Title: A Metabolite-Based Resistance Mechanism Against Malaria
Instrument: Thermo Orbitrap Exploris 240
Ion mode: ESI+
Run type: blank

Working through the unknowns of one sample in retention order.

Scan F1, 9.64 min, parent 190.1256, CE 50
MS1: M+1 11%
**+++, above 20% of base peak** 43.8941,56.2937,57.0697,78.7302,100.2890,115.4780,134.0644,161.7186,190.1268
The ion is C9H20NOS+. Much of the strong signal is not assigned to this ion.

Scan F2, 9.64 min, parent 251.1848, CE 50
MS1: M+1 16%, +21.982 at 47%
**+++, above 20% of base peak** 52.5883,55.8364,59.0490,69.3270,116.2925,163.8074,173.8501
Ion formula probably C12H27O5+. Much of the strong signal is not assigned to this ion.

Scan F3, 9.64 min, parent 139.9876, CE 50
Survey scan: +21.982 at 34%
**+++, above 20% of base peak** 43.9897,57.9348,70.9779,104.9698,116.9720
Reads as inorganic or metal-containing ion.

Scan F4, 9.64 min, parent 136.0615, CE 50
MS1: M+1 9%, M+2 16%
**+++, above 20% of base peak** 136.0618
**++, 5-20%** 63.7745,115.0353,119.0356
The ion is C5H6N5+. A better scan would help confirm this.

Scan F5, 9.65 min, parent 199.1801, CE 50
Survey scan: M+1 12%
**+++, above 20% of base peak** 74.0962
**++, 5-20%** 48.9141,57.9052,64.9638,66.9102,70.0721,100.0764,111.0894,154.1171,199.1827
The ion is C11H23N2O+. A better scan would help confirm this. Much of the strong signal is not assigned to this ion.

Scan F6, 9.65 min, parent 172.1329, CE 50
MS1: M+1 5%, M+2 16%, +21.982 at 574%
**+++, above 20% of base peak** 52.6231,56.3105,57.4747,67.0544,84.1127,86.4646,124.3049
Ion formula probably C9H18NO2+. A better scan would help confirm this. Much of the strong signal is not assigned to this ion.

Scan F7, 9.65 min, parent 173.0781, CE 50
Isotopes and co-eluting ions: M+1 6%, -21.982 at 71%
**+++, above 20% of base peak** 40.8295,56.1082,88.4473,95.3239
The ion is C6H14NaO4+. This ion alone may not settle the call. Much of the strong signal is not assigned to this ion.

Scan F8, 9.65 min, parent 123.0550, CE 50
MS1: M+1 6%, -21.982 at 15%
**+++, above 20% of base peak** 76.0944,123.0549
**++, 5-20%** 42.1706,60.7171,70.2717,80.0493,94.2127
The ion is C6H7N2O+. A better scan would help confirm this.

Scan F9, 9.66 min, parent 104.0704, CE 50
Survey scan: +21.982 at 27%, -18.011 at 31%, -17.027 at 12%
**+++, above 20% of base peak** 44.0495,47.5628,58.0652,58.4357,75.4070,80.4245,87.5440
Likely formula C4H9NO2 ([M+H]+, ion C4H10NO2+).

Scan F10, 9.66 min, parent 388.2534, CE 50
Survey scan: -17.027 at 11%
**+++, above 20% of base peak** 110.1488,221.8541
Ion formula probably C16H38NO9+. A better scan would help confirm this. Much of the strong signal is not assigned to this ion.

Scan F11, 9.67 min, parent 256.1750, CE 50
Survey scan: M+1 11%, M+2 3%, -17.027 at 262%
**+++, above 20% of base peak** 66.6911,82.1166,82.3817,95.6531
The ion is C10H26NO6+. This ion alone may not settle the call. Much of the strong signal is not assigned to this ion.

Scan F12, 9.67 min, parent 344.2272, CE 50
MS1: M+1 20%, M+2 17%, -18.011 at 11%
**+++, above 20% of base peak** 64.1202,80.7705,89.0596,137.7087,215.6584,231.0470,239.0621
[M+NH4]+ of C14H30O8; a weak lead is heptaethylene glycol, OCCOCCOCCOCCOCCOCCOCCO or something close to it. Much of the strong signal is not assigned to this ion.

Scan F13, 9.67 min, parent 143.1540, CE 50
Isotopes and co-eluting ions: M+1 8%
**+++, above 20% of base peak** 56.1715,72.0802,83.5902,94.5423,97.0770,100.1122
Likely formula C8H18N2 ([M+H]+, ion C8H19N2+).
Fragment ions: m/z 72.0802 C4H10N+ (C4H9N lost) | m/z 100.1122 C6H14N+ (C2H5N lost)

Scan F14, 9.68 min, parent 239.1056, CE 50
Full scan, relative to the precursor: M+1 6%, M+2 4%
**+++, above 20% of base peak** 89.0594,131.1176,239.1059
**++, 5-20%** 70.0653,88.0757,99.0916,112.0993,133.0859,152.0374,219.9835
Likely 4-(2-Hydroxyethyl)-1-piperazineethanesulfonic acid, O=S(=O)(O)CCN1CCN(CCO)CC1 (C8H18N2O4S, [M+H]+). Likely class: Diazinanes.
Fragment ions: m/z 70.0653 C4H8N+ | m/z 88.0757 C4H10NO+ | m/z 89.0594 C4H9O2+ | m/z 99.0916 C5H11N2+ | m/z 131.1176 C6H15N2O+ from *N1CCN(CCO)CC1 | m/z 133.0859 C6H13O3+ | m/z 152.0374 C4H10NO3S+ (C4H9NO lost) | m/z 239.1059 C8H19N2O4S+ (precursor)
Candidates for C8H18N2O4S [M+H]+, with the chance of each: 4-(2-Hydroxyethyl)-1-piperazineethanesulfonic acid, O=S(=O)(O)CCN1CCN(CCO)CC1 (83%) | other (17%)

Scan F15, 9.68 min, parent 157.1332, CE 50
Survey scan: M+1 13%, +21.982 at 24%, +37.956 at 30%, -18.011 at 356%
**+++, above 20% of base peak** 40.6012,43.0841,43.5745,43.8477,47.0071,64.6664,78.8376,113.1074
The ion is C8H17N2O+. Much of the strong signal is not assigned to this ion.

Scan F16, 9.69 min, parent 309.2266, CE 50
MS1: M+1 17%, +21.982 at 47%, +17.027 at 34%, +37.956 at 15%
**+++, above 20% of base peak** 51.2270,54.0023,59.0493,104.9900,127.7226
Ion formula probably C15H33O6+. Much of the strong signal is not assigned to this ion.

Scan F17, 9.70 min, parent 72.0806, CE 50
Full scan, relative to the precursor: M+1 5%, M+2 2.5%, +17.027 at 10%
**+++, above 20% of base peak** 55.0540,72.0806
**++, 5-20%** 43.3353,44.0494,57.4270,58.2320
Likely formula C4H9N ([M+H]+, ion C4H10N+).
Fragment ions: m/z 44.0494 C2H6N+ (C2H4 lost) | m/z 55.0540 C4H7+ (NH3 lost) | m/z 72.0806 C4H10N+ (precursor)
Candidates for C4H9N [M+H]+, with the chance of each: Pyrrolidine, C1CCNC1 (18%) | butan-1-imine, CCCC=N (3%) | other (79%)

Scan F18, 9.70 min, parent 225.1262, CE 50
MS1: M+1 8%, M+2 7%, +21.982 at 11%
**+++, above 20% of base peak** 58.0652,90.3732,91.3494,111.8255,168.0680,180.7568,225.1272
The ion is C8H21N2O3S+.
Fragment ions: m/z 58.0652 C3H8N+ | m/z 168.0680 C5H14NO3S+ (C3H7N lost) | m/z 225.1272 C8H21N2O3S+ (precursor)
Candidates for C8H21N2O3S [M]+, with the chance of each: 3-aminopropyl-dimethyl-(3-sulfopropyl)azanium, C[N+](C)(CCCN)CCCS(=O)(=O)O (30%) | other (70%)

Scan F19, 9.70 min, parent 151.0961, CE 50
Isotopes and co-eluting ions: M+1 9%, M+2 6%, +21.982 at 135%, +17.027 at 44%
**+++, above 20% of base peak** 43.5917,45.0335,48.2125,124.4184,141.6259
The ion is C6H15O4+. A better scan would help confirm this. Much of the strong signal is not assigned to this ion.

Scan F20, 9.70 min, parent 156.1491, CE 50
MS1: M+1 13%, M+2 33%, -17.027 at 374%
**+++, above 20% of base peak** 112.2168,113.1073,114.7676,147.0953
The ion is C8H18N3+. A better scan would help confirm this. Much of the strong signal is not assigned to this ion.

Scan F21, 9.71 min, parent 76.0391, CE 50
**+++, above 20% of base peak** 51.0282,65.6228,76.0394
Ion formula probably C2H6NO2+. A better scan would help confirm this.

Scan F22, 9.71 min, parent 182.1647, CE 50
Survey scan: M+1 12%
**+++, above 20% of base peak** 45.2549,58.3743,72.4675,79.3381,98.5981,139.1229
The ion is C10H20N3+. A better scan would help confirm this. Much of the strong signal is not assigned to this ion.

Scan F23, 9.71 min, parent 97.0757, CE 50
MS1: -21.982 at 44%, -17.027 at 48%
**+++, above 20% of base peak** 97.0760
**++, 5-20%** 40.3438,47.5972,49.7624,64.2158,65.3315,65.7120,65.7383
Ion formula probably C5H9N2+. A better scan would help confirm this.

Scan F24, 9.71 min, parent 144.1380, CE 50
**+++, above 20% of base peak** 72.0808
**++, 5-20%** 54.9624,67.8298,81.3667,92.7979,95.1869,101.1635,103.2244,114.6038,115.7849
The ion is C8H18NO+. A better scan would help confirm this. Much of the strong signal is not assigned to this ion. The spectrum may be mixed.

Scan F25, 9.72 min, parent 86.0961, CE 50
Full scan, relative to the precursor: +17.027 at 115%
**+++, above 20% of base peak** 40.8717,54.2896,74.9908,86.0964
The ion is C5H12N+. A better scan would help confirm this.

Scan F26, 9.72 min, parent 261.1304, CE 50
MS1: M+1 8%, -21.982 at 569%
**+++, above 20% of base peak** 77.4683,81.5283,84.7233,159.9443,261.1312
The ion is C10H22NaO6+. This ion alone may not settle the call. Much of the strong signal is not assigned to this ion.

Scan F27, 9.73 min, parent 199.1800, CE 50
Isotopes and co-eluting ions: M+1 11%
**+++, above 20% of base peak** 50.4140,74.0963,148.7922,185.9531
Likely formula C11H22N2O ([M+H]+, ion C11H23N2O+). Likely class: Organic carbonic acids and derivatives. A better scan would help confirm this.
Fragment ions: m/z 74.0963 C4H12N+
Candidates for C11H22N2O [M+H]+, with the chance of each: 3-cyclohexyl-1,1-diethylurea, CCN(CC)C(=O)NC1CCCCC1 (18%) | other (82%)

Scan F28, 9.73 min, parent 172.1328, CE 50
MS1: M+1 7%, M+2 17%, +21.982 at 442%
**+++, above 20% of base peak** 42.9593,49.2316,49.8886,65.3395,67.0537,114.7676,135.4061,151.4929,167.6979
The ion is C9H18NO2+. A better scan would help confirm this. Much of the strong signal is not assigned to this ion.

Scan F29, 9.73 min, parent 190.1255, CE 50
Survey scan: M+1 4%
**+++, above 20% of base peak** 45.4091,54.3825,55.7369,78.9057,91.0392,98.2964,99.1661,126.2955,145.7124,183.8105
The ion is C9H20NOS+. A better scan would help confirm this. Much of the strong signal is not assigned to this ion.

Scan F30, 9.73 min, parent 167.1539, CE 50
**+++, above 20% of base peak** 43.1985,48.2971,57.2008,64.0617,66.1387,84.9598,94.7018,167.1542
Ion formula probably C10H19N2+. A better scan would help confirm this. Much of the strong signal is not assigned to this ion. The spectrum may be mixed.

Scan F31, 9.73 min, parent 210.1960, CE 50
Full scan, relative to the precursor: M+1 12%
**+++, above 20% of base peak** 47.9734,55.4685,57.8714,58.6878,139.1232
Ion formula probably C12H24N3+. A better scan would help confirm this. Much of the strong signal is not assigned to this ion.

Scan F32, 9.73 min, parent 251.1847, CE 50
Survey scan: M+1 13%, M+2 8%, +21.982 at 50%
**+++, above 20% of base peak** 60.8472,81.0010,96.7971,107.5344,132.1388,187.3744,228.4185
Ion formula probably C12H27O5+. A better scan would help confirm this. Much of the strong signal is not assigned to this ion.

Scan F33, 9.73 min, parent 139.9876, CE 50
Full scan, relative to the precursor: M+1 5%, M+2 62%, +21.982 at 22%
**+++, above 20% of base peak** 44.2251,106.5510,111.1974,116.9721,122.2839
Reads as inorganic or metal-containing ion. A better scan would help confirm this.

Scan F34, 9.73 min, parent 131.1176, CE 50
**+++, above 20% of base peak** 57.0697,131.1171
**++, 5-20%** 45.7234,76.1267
The ion is C6H15N2O+. A better scan would help confirm this. The spectrum may be mixed.
